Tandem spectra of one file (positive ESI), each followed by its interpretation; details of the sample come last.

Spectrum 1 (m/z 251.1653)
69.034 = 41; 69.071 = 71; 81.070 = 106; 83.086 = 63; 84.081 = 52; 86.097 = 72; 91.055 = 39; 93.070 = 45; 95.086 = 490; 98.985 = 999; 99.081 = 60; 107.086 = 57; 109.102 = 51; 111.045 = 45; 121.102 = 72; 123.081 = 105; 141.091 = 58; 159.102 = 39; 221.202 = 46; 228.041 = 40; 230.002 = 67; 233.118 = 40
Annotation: Low-mass fragments fit 141.091 C8H13O2+, 123.081 C8H11O+, 121.102 C9H13+, 109.102 C8H13+, 107.086 C8H11+, 99.081 C6H11O+, 95.086 C7H11+, 86.097 C5H12N+, 84.081 C5H10N+, 83.086 C6H11+, 81.070 C6H9+, 69.071 C5H9+. Formula: undetermined. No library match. tR 11.8 min.

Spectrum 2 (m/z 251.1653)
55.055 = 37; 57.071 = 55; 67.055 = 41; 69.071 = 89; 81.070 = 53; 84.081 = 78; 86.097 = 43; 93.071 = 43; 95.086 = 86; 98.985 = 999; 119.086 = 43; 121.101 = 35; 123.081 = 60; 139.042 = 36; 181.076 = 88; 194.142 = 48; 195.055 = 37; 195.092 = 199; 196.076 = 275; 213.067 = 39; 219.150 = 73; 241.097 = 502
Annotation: Low-mass fragments fit 123.081 C8H11O+, 95.086 C7H11+, 84.081 C5H10N+, 81.070 C6H9+, 69.071 C5H9+, 57.071 C4H9+. Formula: undetermined. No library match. tR 11.7 min.

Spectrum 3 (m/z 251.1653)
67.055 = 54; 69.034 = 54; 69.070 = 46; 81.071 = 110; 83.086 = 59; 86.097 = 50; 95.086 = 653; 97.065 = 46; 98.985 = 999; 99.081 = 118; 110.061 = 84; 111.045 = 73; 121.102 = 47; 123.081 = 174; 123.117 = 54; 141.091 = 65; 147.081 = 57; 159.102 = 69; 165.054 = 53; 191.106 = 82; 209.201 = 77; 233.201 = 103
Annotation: Low-mass fragments fit 159.102 C8H15O3+, 141.091 C8H13O2+, 123.117 C9H15+, 123.081 C8H11O+, 111.045 C6H7O2+, 99.081 C6H11O+, 95.086 C7H11+, 86.097 C5H12N+, 83.086 C6H11+, 81.071 C6H9+, 69.034 C4H5O+, 67.055 C5H7+. Formula: undetermined. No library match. tR 11.9 min.

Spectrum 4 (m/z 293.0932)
81.070 = 51 (C6H9+); 84.081 = 57 (C5H10N+); 96.045 = 416; 124.039 = 500 (C6H6NO2+ (C8H8FNO2 lost)); 130.065 = 44 (C9H8N+ (C5H6FNO4 lost)); 170.060 = 999 (C11H8NO+ (C3H6FNO3 lost)); 197.082 = 57 (C10H13O4+ (C4HFN2 lost)); 201.939 = 44; 214.069 = 56; 217.086 = 45 (C13H13O3+ (CHFN2O lost)); 231.092 = 143; 234.079 = 118; 245.789 = 43; 247.086 = 267; 247.216 = 54; 249.104 = 100 (C13H14FN2O2+ (CO2 lost)); 249.232 = 94; 261.195 = 72; 265.117 = 157; 275.081 = 173; 275.212 = 491; 293.093 = 95 (C14H14FN2O4+ (precursor))
Annotation: Ion C14H14FN2O4+, likely [M+H]+ of C14H13FN2O4; structure open. Estimated probability 0.81. tR 11.9 min.

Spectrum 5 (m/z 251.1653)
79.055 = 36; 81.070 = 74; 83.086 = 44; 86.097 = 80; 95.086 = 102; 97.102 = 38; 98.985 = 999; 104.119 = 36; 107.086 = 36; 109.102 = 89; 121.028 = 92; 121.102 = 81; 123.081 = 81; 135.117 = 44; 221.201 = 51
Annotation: Ion formula probably C15H23O3+. The call may need more than this one scan. Some main peaks are unassigned, so the spectrum may be mixed. tR 11.9 min.

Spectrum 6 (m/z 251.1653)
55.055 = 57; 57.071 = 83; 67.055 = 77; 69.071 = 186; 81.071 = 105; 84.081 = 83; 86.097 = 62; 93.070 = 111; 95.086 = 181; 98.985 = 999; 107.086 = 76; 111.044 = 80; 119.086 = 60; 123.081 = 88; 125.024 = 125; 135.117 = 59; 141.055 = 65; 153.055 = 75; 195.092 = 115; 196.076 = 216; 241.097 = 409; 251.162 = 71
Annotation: Ion formula probably C15H23O3+. The call may need more than this one scan. Some main peaks are unassigned, so the spectrum may be mixed. tR 11.7 min.

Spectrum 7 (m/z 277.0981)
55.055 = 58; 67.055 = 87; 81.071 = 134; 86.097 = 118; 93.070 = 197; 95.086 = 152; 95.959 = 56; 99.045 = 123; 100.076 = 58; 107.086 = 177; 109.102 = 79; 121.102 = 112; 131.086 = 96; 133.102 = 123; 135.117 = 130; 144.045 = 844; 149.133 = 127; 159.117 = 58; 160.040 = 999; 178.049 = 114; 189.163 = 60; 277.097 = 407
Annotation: Low-mass fragments fit 159.117 C12H15+, 149.133 C11H17+, 135.117 C10H15+, 133.102 C10H13+, 131.086 C10H11+, 121.102 C9H13+, 109.102 C8H13+, 107.086 C8H11+, 100.076 C5H10NO+, 99.045 C5H7O2+, 95.086 C7H11+, 93.070 C7H9+, 86.097 C5H12N+, 81.071 C6H9+. Candidate ion formulas, none certain: C17H13N2O2+ 0.09. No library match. tR 11.8 min.

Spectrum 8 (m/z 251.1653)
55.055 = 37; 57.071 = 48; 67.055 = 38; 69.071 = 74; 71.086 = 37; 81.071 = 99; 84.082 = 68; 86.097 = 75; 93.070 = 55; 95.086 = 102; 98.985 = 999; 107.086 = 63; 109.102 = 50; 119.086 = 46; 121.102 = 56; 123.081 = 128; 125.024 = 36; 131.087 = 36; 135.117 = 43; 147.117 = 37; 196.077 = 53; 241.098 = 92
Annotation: Low-mass fragments fit 123.081 C8H11O+, 121.102 C9H13+, 109.102 C8H13+, 107.086 C8H11+, 95.086 C7H11+, 93.070 C7H9+, 86.097 C5H12N+, 84.082 C5H10N+, 81.071 C6H9+, 69.071 C5H9+. Formula: undetermined. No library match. tR 11.7 min.

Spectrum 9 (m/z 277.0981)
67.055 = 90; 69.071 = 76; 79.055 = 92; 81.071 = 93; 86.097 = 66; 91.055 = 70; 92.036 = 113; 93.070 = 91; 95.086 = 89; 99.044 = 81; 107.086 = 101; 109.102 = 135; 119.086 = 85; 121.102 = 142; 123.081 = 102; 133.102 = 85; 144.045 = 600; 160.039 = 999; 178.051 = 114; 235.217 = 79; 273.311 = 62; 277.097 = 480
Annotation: Low-mass fragments fit 133.102 C10H13+, 123.081 C8H11O+, 121.102 C9H13+, 119.086 C9H11+, 109.102 C8H13+, 107.086 C8H11+, 99.044 C5H7O2+, 95.086 C7H11+, 93.070 C7H9+, 91.055 C7H7+, 86.097 C5H12N+, 81.071 C6H9+, 79.055 C6H7+, 67.055 C5H7+. Formula: undetermined. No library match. tR 11.8 min.

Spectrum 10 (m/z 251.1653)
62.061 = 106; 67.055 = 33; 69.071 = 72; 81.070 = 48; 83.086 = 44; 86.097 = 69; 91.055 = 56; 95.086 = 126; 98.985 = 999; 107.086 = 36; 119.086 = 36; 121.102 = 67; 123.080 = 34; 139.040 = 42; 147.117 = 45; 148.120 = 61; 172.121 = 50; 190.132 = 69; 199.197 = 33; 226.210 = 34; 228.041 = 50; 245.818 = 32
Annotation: Low-mass fragments fit 121.102 C9H13+, 95.086 C7H11+, 91.055 C7H7+, 86.097 C5H12N+, 69.071 C5H9+, 62.061 C2H8NO+. Formula: undetermined. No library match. tR 11.8 min.

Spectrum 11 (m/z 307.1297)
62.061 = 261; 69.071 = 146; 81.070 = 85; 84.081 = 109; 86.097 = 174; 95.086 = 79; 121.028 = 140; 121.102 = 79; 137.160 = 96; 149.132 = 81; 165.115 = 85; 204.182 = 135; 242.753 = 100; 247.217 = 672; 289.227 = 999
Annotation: Low-mass fragments fit 149.132 C11H17+, 121.102 C9H13+, 95.086 C7H11+, 86.097 C5H12N+, 84.081 C5H10N+, 81.070 C6H9+, 69.071 C5H9+, 62.061 C2H8NO+. Often a marker: 86.097 (leucine or isoleucine immonium); isomers are possible. Formula: undetermined. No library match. tR 11.9 min.

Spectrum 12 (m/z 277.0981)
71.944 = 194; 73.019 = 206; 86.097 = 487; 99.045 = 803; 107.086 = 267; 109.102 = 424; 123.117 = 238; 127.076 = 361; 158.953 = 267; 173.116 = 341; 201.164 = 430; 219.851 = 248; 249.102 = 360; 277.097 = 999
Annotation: Low-mass fragments fit 123.117 C9H15+, 109.102 C8H13+, 107.086 C8H11+, 99.045 C5H7O2+, 86.097 C5H12N+. Often a marker: 86.097 (leucine or isoleucine immonium); isomers are possible. Formula: undetermined. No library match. tR 12.0 min.

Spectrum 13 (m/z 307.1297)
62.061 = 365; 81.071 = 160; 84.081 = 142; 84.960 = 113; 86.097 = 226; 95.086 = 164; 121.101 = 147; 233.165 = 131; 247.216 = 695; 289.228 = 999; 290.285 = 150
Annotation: Low-mass fragments fit 121.101 C9H13+, 95.086 C7H11+, 86.097 C5H12N+, 84.081 C5H10N+, 81.071 C6H9+, 62.061 C2H8NO+. Often a marker: 86.097 (leucine or isoleucine immonium); isomers are possible. Formula: undetermined. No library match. tR 11.9 min.

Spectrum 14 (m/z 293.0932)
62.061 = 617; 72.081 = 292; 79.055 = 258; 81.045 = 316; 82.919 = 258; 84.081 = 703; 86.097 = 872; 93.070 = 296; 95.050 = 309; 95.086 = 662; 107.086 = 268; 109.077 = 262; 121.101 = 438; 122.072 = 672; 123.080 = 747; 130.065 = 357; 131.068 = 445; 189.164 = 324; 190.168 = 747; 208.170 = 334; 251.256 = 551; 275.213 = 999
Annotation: Low-mass fragments fit 122.072 C6H8N3+, 121.101 C9H13+, 109.077 C6H9N2+, 107.086 C8H11+, 95.086 C7H11+, 95.050 C6H7O+, 93.070 C7H9+, 86.097 C5H12N+, 84.081 C5H10N+, 81.045 C4H5N2+, 79.055 C6H7+, 72.081 C4H10N+, 62.061 C2H8NO+. Often a marker: 86.097 (leucine or isoleucine immonium), 84.081 (lysine or pipecolate immonium); isomers are possible. Formula: undetermined. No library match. tR 11.7 min.

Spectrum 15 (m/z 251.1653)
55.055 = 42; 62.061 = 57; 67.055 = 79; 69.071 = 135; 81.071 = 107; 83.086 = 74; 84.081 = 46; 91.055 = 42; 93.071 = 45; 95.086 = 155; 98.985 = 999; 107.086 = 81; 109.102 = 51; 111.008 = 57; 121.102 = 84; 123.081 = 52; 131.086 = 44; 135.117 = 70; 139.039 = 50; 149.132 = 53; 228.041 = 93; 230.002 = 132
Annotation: Low-mass fragments fit 149.132 C11H17+, 135.117 C10H15+, 123.081 C8H11O+, 121.102 C9H13+, 111.008 C5H3O3+, 109.102 C8H13+, 107.086 C8H11+, 95.086 C7H11+, 83.086 C6H11+, 81.071 C6H9+, 69.071 C5H9+, 67.055 C5H7+, 62.061 C2H8NO+. Formula: undetermined. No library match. tR 11.8 min.

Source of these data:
Organism or sample type: Caenorhabditis elegans
Mass spectrometer: Q Exactive HF
Study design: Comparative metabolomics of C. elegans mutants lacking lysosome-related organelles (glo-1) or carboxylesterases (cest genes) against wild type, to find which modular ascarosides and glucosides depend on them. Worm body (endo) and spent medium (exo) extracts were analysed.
Material: spent medium (exo-metabolome)
Genotype: wild type (N2)
Method: MS2 acquisition: prm
Title: Modular metabolite assembly in C. elegans depends on carboxylesterases and formation of lysosome-related organelles
Tags: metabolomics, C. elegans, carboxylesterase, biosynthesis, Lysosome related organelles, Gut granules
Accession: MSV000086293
